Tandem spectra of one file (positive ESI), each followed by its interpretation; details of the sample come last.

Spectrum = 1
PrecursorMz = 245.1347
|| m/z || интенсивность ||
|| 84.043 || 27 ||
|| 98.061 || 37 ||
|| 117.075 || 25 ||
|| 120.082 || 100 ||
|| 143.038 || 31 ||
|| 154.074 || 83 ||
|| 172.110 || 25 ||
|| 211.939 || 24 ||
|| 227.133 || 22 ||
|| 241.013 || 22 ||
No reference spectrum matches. No confident formula. tR 5.1 min.

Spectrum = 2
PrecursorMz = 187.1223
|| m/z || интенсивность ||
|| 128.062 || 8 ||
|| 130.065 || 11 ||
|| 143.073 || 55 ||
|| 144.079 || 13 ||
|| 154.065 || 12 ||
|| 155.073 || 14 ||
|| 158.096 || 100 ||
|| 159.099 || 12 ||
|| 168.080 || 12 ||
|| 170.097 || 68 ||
[M+H]+ of C12H14N2; best candidate, uncertain: Tetrahydroharman, CC1NCCc2c1[nH]c1ccccc21. (p = 0.62). tR 5.2 min.
Structure candidates for C12H14N2 [M+H]+, most likely first: Tetrahydroharman, CC1NCCc2c1[nH]c1ccccc21: 0.62; 1-methyl-2,3,4,5-tetrahydro-1H-pyrido[4,3-b]indole, CC1NCCc2[nH]c3ccccc3c21: 0.06; other: 0.32
Peaks: 130.065 = C9H8N+ loss of C3H7N; 143.073 = C10H9N+•; 155.073 = C11H9N+•; 158.096 = C11H12N+ loss of CH3N; 170.097 = C12H12N+ loss of NH3

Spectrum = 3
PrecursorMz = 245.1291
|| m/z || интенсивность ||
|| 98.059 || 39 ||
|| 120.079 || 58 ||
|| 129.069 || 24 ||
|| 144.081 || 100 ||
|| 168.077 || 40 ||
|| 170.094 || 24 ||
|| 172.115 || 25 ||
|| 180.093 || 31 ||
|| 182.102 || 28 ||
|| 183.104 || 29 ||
The ion is C14H17N2O2+. This scan alone may not settle the call. tR 5.3 min.

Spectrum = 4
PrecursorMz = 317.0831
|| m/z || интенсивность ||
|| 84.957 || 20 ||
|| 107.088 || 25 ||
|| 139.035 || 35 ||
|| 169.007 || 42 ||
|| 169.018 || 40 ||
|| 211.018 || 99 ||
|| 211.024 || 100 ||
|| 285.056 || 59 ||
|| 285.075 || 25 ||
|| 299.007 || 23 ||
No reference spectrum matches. No confident formula. Mass differences fit CH4O to 285.056. tR 5.3 min.

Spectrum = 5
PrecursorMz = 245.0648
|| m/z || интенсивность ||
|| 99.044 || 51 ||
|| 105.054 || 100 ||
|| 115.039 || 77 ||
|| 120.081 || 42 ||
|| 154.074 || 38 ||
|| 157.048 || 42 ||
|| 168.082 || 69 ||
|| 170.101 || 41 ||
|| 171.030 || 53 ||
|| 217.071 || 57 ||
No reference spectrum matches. No confident formula. Mass differences fit CO to 217.071. Low-mass fragments fit 115.039 C5H7O3+, 105.054 C4H9O3+. tR 5.5 min.

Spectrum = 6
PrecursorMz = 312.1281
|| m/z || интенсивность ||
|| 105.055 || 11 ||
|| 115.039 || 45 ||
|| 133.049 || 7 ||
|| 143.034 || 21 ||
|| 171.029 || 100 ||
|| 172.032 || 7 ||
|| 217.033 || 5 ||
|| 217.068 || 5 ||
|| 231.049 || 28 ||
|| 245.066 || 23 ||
Tentative composition C11H22NO9+. (p = 0.58). tR 5.6 min.
Structure candidates for C11H18O9 [M+NH4]+, most likely first: COC(=O)C(OC)(OC)C1OC(=O)C(OC)(OC)C1O: 0.26; other: 0.74
Peaks: 105.055 = C4H9O3+; 115.039 = C5H7O3+; 133.049 = C5H9O4+; 143.034 = C6H7O4+; 171.029 = C7H7O5+; 217.033 = C8H9O7+ loss of C3H13NO2; 231.049 = C9H11O7+ loss of C2H11NO2; 245.066 = C10H13O7+ loss of CH9NO2

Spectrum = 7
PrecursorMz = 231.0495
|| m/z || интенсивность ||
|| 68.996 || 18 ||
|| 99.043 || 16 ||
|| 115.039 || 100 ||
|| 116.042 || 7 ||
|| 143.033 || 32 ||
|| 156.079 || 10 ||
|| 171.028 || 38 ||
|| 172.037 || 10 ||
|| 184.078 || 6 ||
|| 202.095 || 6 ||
Tentative composition C9H11O7+. This scan alone may not settle the call. (p = 0.78). tR 5.7 min.
Peaks: 68.996 = C3HO2+; 115.039 = C5H7O3+; 143.033 = C6H7O4+ loss of C3H4O3; 171.028 = C7H7O5+ loss of C2H4O2

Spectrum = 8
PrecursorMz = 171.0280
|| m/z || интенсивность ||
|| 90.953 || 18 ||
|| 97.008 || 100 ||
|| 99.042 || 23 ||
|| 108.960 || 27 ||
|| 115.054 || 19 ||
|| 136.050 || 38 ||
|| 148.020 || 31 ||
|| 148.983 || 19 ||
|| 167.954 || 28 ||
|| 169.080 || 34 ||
Tentative composition C7H7O5+. May be an in-source fragment. Some main peaks are unassigned, so the spectrum may be mixed. tR 5.7 min.

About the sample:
Species: Dictyotales
Acquired on: UHPLC-ESI-MS qTof
Preparation in this study: Algal samples extracted, analysed by UHPLC-ESI-qTOF MS/MS.
Study: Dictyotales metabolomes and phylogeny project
